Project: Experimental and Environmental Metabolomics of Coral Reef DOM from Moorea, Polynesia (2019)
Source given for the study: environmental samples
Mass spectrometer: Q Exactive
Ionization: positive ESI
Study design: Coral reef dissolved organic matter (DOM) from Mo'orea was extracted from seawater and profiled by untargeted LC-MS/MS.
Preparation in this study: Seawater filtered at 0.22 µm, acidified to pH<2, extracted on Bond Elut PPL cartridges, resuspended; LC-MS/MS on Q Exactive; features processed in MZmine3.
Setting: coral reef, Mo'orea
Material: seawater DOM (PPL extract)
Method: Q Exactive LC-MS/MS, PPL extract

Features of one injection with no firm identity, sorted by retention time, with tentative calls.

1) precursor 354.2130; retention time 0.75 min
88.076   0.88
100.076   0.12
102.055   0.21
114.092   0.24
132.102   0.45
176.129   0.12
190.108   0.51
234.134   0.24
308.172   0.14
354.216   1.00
Mass differences fit C2H6O to 308.172. Ranked ion formulas (unconfirmed): C15H32NO8+ (score 0.62, explains 75%). Assuming C15H32NO8+: peaks explained: 308.172 C13H26NO7+, 234.134 C10H20NO5+, 190.108 C8H16NO4+, 176.129 C8H18NO3+.

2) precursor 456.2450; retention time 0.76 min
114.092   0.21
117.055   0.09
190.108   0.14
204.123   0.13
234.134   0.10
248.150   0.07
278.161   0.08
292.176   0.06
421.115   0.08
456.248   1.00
Small ions: 117.055 C5H9O3+, 114.092 C6H12NO+. Ranked ion formulas (unconfirmed): C19H38NO11+ (score 0.48, explains 74%).

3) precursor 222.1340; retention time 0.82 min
88.076   1.00 (C4H10NO+)
102.055   0.05 (C4H8NO2+)
126.055   0.06 (C6H8NO2+)
138.055   0.09 (C7H8NO2+)
144.066   0.05 (C6H10NO3+)
204.085   0.03
204.101   0.06
204.121   0.06
204.138   0.03
222.131   0.43
Best ion formula, uncertain: C9H20NO5+. Confidence 0.65.
